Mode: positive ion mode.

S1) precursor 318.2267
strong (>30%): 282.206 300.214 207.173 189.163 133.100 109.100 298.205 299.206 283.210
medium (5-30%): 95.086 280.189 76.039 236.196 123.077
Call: Mass differences fit 2 H2O to 282.206. Low-mass fragments fit 95.086 C7H11+, 76.039 C2H6NO2+. No formula scored well. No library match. tR 3.5 min.

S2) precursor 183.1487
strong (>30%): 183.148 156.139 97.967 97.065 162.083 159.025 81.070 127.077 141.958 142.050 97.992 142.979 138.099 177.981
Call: Ion formula probably C10H19N2O+. A better scan would help confirm this. Some main peaks are unassigned, so the spectrum may be mixed. tR 3.5 min.

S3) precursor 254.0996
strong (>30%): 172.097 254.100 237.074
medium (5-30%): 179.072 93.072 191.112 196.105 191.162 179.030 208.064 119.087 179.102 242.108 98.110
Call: Ion formula probably C10H17NNaO5+. Another ion of the same compound would help confirm this. Some main peaks are unassigned, so the spectrum may be mixed. tR 3.5 min.

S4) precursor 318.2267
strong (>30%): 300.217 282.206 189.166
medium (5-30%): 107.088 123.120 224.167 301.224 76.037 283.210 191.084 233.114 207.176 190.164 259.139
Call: Mass differences fit 2 H2O to 282.206. No formula scored well. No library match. tR 3.5 min.

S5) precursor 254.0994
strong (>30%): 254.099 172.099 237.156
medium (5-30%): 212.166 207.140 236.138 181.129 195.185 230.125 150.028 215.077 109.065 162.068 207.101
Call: Ion formula probably C10H17NNaO5+. Another ion of the same compound would help confirm this. Some main peaks are unassigned, so the spectrum may be mixed. tR 3.5 min.

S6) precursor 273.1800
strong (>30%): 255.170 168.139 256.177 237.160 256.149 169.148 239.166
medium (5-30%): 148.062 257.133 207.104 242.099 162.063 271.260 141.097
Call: Ion formula probably C13H25N2O4+. A better scan would help confirm this. tR 3.5 min.

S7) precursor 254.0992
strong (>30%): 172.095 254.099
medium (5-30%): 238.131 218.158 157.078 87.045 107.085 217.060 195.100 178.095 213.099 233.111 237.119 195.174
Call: Ion formula probably C10H17NNaO5+. Another ion of the same compound would help confirm this. tR 3.5 min.

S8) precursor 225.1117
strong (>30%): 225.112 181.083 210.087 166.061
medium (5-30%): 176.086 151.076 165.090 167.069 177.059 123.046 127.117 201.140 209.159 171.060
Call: Ion formula probably C12H17O4+. Some main peaks are unassigned, so the spectrum may be mixed. tR 3.5 min.

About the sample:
Species: Homo sapiens
Mass spectrometer: maXis
Study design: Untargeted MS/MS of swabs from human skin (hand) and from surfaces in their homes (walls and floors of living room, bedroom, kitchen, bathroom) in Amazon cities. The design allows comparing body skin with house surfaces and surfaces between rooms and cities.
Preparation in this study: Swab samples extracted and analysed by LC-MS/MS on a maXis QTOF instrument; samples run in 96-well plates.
Material: skin of right hand
Title: Amazon skin and environmental samples
Keywords: Amazon, skin, environment
